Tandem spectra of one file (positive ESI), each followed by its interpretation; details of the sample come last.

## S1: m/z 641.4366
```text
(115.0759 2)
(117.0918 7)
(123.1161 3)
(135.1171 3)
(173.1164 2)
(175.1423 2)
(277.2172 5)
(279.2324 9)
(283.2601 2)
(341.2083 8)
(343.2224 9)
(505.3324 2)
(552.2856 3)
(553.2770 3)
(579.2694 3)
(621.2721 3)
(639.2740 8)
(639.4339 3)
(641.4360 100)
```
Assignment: Low-mass fragments fit 135.1171 C10H15+, 115.0759 C6H11O2+. It comes off at 8.6 min.

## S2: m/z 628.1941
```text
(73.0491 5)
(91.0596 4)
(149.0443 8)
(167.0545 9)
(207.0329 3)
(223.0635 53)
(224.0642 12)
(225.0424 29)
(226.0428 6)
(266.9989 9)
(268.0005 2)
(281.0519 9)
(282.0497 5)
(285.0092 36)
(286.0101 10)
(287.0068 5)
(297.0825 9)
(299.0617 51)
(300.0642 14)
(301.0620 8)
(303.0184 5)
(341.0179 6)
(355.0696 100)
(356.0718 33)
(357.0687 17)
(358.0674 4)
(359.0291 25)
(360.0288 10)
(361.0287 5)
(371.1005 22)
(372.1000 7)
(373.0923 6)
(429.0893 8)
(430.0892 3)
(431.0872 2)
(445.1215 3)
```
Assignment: Likely siloxane background ion. It comes off at 8.7 min.

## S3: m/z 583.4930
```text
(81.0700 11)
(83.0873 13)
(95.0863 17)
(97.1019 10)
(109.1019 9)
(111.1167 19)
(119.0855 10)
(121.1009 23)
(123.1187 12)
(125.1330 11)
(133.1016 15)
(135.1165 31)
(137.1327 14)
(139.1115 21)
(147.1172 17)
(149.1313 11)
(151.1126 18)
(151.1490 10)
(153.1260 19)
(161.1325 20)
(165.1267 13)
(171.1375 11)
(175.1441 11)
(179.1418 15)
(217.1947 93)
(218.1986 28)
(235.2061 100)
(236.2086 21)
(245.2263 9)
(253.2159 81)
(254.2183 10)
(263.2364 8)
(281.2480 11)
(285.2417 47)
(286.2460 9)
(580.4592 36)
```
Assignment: Low-mass fragments fit 161.1325 C12H17+, 147.1172 C11H15+, 139.1115 C9H15O+, 137.1327 C10H17+, 135.1165 C10H15+, 133.1016 C10H13+, 125.1330 C9H17+, 121.1009 C9H13+, 119.0855 C9H11+, 111.1167 C8H15+, 81.0700 C6H9+. It comes off at 8.8 min.

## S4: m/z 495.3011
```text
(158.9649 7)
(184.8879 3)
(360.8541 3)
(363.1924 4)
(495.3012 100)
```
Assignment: Composition C29H45NaO3P+; not identified further. Another ion of the same compound would help confirm this. It comes off at 9.0 min.

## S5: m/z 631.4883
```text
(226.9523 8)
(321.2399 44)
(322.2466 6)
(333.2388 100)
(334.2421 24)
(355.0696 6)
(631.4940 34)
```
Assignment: C37H68NaO6+; most likely C37H68O6 as [M+Na]+. No structure assigned. It comes off at 9.0 min.

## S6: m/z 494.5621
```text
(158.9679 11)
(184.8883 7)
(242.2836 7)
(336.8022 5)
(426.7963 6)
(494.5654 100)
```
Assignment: Likely inorganic or metal-containing ion. It comes off at 10.1 min.

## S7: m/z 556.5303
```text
(95.0859 8) "C7H11+"
(107.9690 6)
(158.9642 6)
(226.9488 6)
(254.2471 24) "C16H32NO+"
(266.2852 55) "C18H36N+"
(267.2872 14)
(270.2821 11)
(284.2944 80) "C18H38NO+"
(285.3017 18)
(302.3070 7)
(308.9069 6)
(322.8724 7)
(326.3032 6)
(520.5062 50)
(521.5100 19)
(538.5198 100) "C34H68NO3+ (H2O lost)"
(539.5257 50)
(540.5283 11)
(553.3441 7)
(554.3469 5)
```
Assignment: Probably Cer 34:0;O3, C34H69NO4, as [M+H]+. It comes off at 10.3 min.

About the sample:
Sample origin: Mus musculus
Instrument: maXis
Preparation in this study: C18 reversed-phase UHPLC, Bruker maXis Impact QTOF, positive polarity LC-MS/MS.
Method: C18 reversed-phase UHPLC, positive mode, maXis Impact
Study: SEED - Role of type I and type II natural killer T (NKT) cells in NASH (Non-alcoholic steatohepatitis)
